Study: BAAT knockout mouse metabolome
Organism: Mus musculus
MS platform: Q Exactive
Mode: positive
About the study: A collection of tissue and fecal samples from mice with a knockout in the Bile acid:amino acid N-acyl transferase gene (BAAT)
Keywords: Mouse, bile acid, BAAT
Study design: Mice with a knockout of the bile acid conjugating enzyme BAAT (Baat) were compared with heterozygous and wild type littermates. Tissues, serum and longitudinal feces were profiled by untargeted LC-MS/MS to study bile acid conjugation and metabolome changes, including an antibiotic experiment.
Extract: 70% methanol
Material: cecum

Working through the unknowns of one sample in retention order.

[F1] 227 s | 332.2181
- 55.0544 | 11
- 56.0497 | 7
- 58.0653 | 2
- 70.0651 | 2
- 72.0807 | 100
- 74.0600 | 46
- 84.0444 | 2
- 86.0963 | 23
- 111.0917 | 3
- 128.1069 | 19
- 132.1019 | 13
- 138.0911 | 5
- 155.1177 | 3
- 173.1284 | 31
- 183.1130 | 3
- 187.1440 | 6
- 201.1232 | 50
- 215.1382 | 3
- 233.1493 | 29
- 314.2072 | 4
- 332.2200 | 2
Likely formula C15H29N3O5 ([M+H]+, ion C15H30N3O5+).
Candidates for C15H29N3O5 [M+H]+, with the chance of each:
  Leu-Thr-Val, CC(C)CC(N)C(=O)NC(C(=O)NC(C(=O)O)C(C)C)C(C)O 0.07
  Val-Thr-Leu, CC(C)CC(NC(=O)C(NC(=O)C(N)C(C)C)C(C)O)C(=O)O 0.07
  not listed 0.86
Peak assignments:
  332.2200 precursor
  314.2072 C15H28N3O4+ loss of H2O
  233.1493 C10H21N2O4+ loss of C5H9NO
  201.1232 C9H17N2O3+ loss of C6H13NO2
  187.1440 C9H19N2O2+ loss of C6H11NO3
  173.1284 C8H17N2O2+ loss of C7H13NO3
  138.0911 C8H12NO+ loss of C7H18N2O4
  132.1019 C6H14NO2+
  128.1069 C7H14NO+
  86.0963 C5H12N+
  74.0600 C3H8NO+
  72.0807 C4H10N+
  56.0497 C3H6N+
  55.0544 C4H7+

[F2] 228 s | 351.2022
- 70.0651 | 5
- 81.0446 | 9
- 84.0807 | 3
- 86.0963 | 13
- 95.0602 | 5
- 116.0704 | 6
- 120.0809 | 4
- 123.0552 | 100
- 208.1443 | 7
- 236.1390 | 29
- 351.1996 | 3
Likely formula C17H26N4O4 ([M+H]+, ion C17H27N4O4+). Likely class: Carboxylic acids and derivatives.
Peak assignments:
  351.1996 precursor
  236.1390 C12H18N3O2+ loss of C5H9NO2
  208.1443 C11H18N3O+ loss of C6H9NO3
  123.0552 C6H7N2O+
  120.0809 C8H10N+
  116.0704 C5H10NO2+
  95.0602 C5H7N2+
  86.0963 C5H12N+
  81.0446 C4H5N2+
  70.0651 C4H8N+

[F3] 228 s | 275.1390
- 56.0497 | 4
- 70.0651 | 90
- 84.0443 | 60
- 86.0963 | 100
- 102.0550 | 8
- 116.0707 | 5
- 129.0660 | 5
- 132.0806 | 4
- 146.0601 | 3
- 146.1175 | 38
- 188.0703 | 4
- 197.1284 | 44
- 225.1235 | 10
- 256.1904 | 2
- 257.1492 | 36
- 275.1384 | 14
Likely formula C15H18N2O3 ([M+H]+, ion C15H19N2O3+). Likely class: Carboxylic acids and derivatives. A better scan would help confirm this.
Peak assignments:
  275.1384 precursor
  225.1235 C11H17N2O3+ loss of C4H2
  132.0806 C9H10N+ loss of C6H9NO3
  129.0660 C5H9N2O2+ loss of C10H10O
  116.0707 C5H10NO2+ loss of C10H9NO
  102.0550 C4H8NO2+ loss of C11H11NO
  86.0963 C5H12N+ loss of C10H7NO3
  84.0443 C4H6NO+ loss of C11H13NO2
  70.0651 C4H8N+
  56.0497 C3H6N+

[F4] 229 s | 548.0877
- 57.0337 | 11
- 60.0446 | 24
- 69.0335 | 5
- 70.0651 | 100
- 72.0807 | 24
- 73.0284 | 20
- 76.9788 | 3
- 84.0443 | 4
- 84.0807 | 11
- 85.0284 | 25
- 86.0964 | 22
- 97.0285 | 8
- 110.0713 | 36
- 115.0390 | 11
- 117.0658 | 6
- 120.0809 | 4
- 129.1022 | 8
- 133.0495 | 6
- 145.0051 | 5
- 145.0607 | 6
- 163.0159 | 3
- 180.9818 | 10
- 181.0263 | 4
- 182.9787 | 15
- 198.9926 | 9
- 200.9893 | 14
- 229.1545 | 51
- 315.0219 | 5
Best ion formula, uncertain: C17H31Cl3NO12+. What was isolated is the M+2 isotope of that ion.

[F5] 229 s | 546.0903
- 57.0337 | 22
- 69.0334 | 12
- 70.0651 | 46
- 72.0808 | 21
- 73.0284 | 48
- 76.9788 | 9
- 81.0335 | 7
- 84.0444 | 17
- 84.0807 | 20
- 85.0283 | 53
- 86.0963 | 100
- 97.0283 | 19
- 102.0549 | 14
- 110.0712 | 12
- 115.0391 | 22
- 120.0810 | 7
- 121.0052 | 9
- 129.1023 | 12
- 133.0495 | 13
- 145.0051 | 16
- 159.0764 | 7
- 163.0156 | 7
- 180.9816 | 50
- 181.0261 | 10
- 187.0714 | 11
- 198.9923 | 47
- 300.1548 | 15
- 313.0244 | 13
Best ion formula, uncertain: C17H31Cl3NO12+. Likely class: Organooxygen compounds.
Peak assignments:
  198.9923 C6H9Cl2O3+
  181.0261 C6H10ClO4+
  180.9816 C6H7Cl2O2+
  163.0156 C6H8ClO3+
  145.0051 C6H6ClO2+
  133.0495 C5H9O4+
  121.0052 C4H6ClO2+
  115.0391 C5H7O3+
  97.0283 C5H5O2+
  85.0283 C4H5O2+
  81.0335 C5H5O+
  76.9788 C2H2ClO+
  73.0284 C3H5O2+
  69.0334 C4H5O+
  57.0337 C3H5O+

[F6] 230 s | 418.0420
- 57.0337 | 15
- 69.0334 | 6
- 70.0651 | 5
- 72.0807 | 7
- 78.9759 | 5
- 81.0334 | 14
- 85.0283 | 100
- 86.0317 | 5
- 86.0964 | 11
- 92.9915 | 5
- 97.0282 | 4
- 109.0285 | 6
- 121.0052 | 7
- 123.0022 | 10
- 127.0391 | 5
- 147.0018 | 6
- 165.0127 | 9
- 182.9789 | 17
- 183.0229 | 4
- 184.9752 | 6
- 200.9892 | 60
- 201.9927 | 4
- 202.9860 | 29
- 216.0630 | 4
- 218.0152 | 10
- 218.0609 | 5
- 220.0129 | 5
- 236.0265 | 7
By mass alone: 127.0391 C6H7O3+, 109.0285 C6H5O2+, 86.0964 C5H12N+, 85.0283 C4H5O2+, 81.0334 C5H5O+, 72.0807 C4H10N+, 70.0651 C4H8N+, 69.0334 C4H5O+, 57.0337 C3H5O+.

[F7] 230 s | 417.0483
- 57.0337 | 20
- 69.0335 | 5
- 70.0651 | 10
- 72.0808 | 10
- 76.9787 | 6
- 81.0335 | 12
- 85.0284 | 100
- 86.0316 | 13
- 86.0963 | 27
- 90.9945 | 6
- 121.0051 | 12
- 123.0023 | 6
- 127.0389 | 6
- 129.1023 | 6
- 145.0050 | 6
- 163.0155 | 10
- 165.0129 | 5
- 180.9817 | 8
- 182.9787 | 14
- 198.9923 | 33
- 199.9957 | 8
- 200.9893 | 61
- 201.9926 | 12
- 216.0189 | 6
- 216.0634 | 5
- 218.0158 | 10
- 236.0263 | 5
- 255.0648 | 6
By mass alone: 129.1023 C6H13N2O+, 127.0389 C6H7O3+, 86.0963 C5H12N+, 85.0284 C4H5O2+, 81.0335 C5H5O+, 72.0808 C4H10N+, 70.0651 C4H8N+, 69.0335 C4H5O+, 57.0337 C3H5O+.

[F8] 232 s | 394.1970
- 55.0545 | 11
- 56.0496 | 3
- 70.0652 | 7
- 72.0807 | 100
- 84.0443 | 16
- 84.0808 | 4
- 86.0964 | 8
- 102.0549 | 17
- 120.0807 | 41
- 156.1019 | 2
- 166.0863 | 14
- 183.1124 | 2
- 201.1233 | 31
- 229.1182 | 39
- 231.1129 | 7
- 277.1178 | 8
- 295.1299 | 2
[M+H]+ of C19H27N3O6; probably Val-Glu-Phe, CC(C)C(N)C(=O)NC(CCC(=O)O)C(=O)NC(Cc1ccccc1)C(=O)O or a near isomer. Likely class: Carboxylic acids and derivatives.
Candidates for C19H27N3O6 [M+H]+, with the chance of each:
  Val-Glu-Phe, CC(C)C(N)C(=O)NC(CCC(=O)O)C(=O)NC(Cc1ccccc1)C(=O)O 0.71
  not listed 0.29
Peak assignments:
  277.1178 C14H17N2O4+ loss of C5H11NO2
  231.1129 C13H15N2O2+ loss of C6H13NO4
  229.1182 C10H17N2O4+ loss of C9H11NO2
  201.1233 C9H17N2O3+ loss of C10H11NO3
  166.0863 C9H12NO2+
  120.0807 C8H10N+
  102.0549 C4H8NO2+
  86.0964 C5H12N+
  84.0443 C4H6NO+
  72.0807 C4H10N+
  70.0652 C4H8N+
  55.0545 C4H7+
